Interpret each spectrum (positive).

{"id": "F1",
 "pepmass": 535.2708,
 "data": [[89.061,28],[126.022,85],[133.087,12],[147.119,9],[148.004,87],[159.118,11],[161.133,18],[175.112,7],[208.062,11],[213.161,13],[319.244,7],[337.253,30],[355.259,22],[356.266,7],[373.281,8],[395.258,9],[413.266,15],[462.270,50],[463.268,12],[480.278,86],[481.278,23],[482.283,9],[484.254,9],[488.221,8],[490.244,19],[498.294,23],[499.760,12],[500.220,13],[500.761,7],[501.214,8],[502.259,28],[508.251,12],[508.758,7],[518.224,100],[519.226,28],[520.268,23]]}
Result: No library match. Formula: undetermined. Fragments with one fitting formula: 161.133 C12H17+, 159.118 C12H15+, 133.087 C6H13O3+. RT = 306 s

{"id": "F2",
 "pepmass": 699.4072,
 "data": [[87.044,13,"C4H7O2+"],[89.061,85],[90.064,8],[95.051,6],[111.044,4],[126.024,4],[131.070,7,"C6H11O3+"],[133.087,100],[137.062,5],[151.098,4],[155.071,8,"C8H11O3+"],[175.096,6,"C8H15O4+"],[177.113,47],[195.129,4],[199.095,5],[206.118,4],[221.140,15],[228.129,4],[239.145,8,"C17H19O+"],[243.122,5],[250.142,6],[283.175,6,"C12H27O7+"],[287.149,5],[294.165,4],[327.202,6,"C14H31O8+"],[331.182,7],[371.227,8],[375.204,7],[415.249,4,"C25H35O5+"],[419.235,4],[459.277,6,"C27H39O6+"],[463.256,6,"C22H39O10+"],[525.292,4],[688.384,4],[696.370,5],[696.888,6]]}
Result: Tentative composition C40H59O10+. This spectrum alone may not be enough to confirm it. Confidence 0.64. RT = 308 s

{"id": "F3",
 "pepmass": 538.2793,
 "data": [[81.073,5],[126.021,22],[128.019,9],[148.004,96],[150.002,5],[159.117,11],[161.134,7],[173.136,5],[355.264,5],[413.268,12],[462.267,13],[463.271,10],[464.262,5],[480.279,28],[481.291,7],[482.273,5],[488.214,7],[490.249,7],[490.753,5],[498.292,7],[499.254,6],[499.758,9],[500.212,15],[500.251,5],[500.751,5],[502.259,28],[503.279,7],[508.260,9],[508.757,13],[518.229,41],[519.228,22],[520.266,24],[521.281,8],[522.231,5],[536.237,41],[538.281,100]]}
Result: C26H45NNaO7S+; most likely C26H45NO7S as [M+Na]+. No structure assigned. RT = 308 s

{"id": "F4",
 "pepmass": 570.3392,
 "data": [[86.099,3],[104.108,43,"C5H14NO+"],[125.001,4,"C2H6O4P+"],[166.063,4,"C5H13NO3P+"],[184.074,99,"C5H15NO4P+"],[185.076,4],[412.207,9],[452.242,16,"C20H39NO8P+"],[516.188,6],[534.191,9],[534.319,12],[535.208,5],[552.206,14],[552.331,15,"C26H51NO9P+"],[553.207,6],[553.330,9],[570.341,100,"C26H53NO10P+ precursor"]]}
Result: A weak lead: LPC 18:1;O3, C26H52NO10P, [M+H]+. Confidence 0.90. RT = 311 s

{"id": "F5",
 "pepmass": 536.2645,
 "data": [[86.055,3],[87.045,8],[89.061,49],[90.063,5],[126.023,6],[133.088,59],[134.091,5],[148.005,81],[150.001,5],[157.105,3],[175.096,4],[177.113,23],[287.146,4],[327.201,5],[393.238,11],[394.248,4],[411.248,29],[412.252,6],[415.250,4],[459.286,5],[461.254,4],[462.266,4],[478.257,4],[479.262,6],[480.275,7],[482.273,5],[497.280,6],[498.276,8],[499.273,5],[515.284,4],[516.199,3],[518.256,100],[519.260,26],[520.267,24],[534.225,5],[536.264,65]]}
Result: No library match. Formula: undetermined. Losses from the precursor: H2O to 518.256. Fragments with one fitting formula: 87.045 C4H7O2+. RT = 322 s

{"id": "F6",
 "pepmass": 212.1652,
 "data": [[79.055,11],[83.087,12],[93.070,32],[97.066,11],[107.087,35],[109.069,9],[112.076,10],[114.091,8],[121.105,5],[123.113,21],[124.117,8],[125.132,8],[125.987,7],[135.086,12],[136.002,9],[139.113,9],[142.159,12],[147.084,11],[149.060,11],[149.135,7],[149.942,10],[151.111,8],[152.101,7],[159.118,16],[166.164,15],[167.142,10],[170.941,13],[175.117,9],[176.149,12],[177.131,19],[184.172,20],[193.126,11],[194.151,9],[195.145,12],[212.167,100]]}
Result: The ion is C12H22NO2+. A better scan would help confirm this. RT = 324 s

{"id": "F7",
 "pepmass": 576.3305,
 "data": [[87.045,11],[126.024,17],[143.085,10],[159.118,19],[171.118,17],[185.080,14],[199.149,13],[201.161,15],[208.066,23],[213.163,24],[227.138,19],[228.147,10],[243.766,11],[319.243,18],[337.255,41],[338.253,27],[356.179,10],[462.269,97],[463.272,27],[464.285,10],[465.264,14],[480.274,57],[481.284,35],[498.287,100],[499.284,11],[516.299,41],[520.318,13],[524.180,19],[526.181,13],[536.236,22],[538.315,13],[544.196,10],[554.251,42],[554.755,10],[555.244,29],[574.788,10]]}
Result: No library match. Formula: undetermined. Losses from the precursor: C6H6 to 498.287. Fragments with one fitting formula: 171.118 C13H15+, 159.118 C12H15+, 87.045 C4H7O2+. RT = 342 s

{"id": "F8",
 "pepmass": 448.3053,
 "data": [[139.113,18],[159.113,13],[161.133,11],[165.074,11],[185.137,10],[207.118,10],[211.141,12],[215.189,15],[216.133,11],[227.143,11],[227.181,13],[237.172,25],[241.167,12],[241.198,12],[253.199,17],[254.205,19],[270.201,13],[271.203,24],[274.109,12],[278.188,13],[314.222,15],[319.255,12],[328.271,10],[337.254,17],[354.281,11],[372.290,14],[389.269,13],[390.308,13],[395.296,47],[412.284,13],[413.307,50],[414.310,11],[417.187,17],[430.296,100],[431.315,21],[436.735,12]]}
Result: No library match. Formula: undetermined. Losses from the precursor: H2O to 430.296. Fragments with one fitting formula: 161.133 C12H17+. RT = 344 s

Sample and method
Source: Mus musculus
Acquired on: maXis 4G
Preparation in this study: Plasma extracted with 100% methanol, lyophilized, resuspended in 50:50 methanol:water; undiluted and 10x dilution injected; LC-MS/MS on maXis 4G qTOF.
Material: portal vein blood plasma
Extract: methanol
Setting: germ-free
Dose: undiluted
Title: GF vs SPF murine portal peripheral blood
Accession: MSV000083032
